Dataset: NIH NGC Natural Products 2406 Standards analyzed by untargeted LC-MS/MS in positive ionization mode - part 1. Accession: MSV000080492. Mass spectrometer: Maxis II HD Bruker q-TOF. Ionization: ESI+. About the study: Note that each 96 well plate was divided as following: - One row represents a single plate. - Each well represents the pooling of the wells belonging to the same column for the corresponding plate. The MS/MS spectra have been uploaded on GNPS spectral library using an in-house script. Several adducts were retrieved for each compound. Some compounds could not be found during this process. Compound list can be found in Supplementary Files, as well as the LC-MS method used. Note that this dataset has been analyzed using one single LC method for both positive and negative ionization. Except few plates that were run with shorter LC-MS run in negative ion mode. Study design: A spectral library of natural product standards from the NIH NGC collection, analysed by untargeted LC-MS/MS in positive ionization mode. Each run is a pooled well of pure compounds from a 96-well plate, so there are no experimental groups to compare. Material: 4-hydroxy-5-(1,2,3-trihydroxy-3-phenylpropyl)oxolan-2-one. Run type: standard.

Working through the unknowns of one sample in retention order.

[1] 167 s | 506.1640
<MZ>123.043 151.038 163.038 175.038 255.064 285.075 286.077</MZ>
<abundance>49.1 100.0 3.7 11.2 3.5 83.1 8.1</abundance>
<ann>"C7H7O2+" "C8H7O3+" "" "C10H7O3+" "" "C16H13O5+" ""</ann>
Assignment: [M+NH4]+ of C24H24O11; a weak lead is CC(=O)OCC1OC(Oc2ccc3c(c2)OCC2c4cc5c(cc4OC32)OCO5)C(O)C(O)C1O or something close to it. Class: Isoflavonoids. Estimated probability 0.51.
Chance of each structure for C24H24O11 [M+NH4]+: CC(=O)OCC1OC(Oc2ccc3c(c2)OCC2c4cc5c(cc4OC32)OCO5)C(O)C(O)C1O: 19%; other: 81%

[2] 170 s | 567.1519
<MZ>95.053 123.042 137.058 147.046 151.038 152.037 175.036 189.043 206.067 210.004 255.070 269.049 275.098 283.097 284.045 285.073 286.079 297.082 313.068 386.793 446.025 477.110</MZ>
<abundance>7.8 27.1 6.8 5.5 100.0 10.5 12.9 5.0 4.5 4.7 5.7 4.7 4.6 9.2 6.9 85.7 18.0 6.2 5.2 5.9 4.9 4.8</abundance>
<ann>"" "C7H7O2+" "C8H9O2+" "C9H7O2+" "C8H7O3+" "" "" "" "" "" "C8H15O9+" "C8H13O10+" "" "C17H15O4+" "" "" "" "C10H17O10+" "C17H13O6+" "" "" ""</ann>
Assignment: Ion formula probably C29H27O12+. Another ion of the same compound would help confirm this. Estimated probability 0.73.

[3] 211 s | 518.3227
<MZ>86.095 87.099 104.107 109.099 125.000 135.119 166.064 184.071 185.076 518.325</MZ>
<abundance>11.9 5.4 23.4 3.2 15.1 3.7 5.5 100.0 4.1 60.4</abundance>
<ann>"C5H12N+" "" "C5H14NO+" "" "C2H6O4P+" "" "" "C5H15NO4P+" "" "C26H49NO7P+ precursor"</ann>
Assignment: Ion C26H49NO7P+, likely [M+H]+ of C26H48NO7P; structure open. Class: Glycerophospholipids. Estimated probability 0.86.

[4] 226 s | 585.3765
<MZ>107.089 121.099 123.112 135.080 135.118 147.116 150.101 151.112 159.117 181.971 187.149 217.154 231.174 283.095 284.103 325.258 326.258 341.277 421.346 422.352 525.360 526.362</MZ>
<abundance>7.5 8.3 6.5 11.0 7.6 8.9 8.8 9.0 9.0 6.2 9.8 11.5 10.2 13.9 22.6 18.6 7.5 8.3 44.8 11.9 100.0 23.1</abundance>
<ann>"" "" "" "C9H11O+" "C10H15+" "C11H15+" "" "C10H15O+" "C12H15+" "" "C14H19+" "" "C16H23O+" "C17H15O4+" "" "" "" "" "C30H45O+" "" "C33H49O5+ (loss of C2H4O2)" ""</ann>
Assignment: Ion formula probably C35H53O7+. Estimated probability 0.55.
Chance of each structure for C35H56O9 [M+H-2H2O]+: C=C(C)C(O)CCC(C)(O)C1(O)CCC2(C)C1C(OC(C)=O)CC1C3(C)CCC(OC(=O)CC(=O)O)C(C)(C)C3CCC12C: 30%; other: 70%

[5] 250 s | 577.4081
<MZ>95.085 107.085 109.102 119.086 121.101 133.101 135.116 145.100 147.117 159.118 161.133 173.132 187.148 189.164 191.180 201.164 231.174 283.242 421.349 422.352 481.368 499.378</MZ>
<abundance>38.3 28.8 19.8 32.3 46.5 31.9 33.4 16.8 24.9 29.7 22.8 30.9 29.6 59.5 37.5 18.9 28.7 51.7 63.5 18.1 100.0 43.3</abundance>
<ann>"C7H11+" "C8H11+" "C8H13+" "C9H11+" "C9H13+" "C10H13+" "C10H15+" "C11H13+" "C11H15+" "C12H15+" "C12H17+" "C13H17+" "C14H19+" "C14H21+" "C14H23+" "C15H21+" "C16H23O+" "C21H31+" "C23H49O6+" "" "C32H49O3+ (loss of C2H8O4)" "C32H51O4+ (loss of C2H6O3)"</ann>
Assignment: Ion formula probably C34H57O7+. Estimated probability 0.81.

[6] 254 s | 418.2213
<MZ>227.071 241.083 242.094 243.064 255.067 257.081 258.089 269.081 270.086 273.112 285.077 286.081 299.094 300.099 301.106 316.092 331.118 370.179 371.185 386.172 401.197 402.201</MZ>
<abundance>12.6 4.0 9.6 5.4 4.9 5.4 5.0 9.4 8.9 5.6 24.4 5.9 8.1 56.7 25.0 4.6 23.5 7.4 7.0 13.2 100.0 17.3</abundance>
<ann>"C14H11O3+" "" "" "C14H11O4+" "" "C15H13O4+" "" "" "" "C16H17O4+" "" "" "" "" "C17H17O5+" "" "C18H19O6+ (loss of C5H13N)" "" "C22H27O5+ (loss of CH5NO)" "" "C23H29O6+ (loss of NH3)" ""</ann>
Assignment: Likely Schisandrin B, COc1cc2c(c(OC)c1OC)-c1c(cc3c(c1OC)OCO3)CC(C)C(C)C2 (C23H28O6, [M+NH4]+). Class: Tannins. Estimated probability 0.70.
Chance of each structure for C23H28O6 [M+NH4]+: Schisandrin B, COc1cc2c(c(OC)c1OC)-c1c(cc3c(c1OC)OCO3)CC(C)C(C)C2: 70%; COc1cc2c(c(OC)c1OC)-c1c(cc(OC)c3c1OCO3)CC(C)C(C)C2: 6%; other: 24%
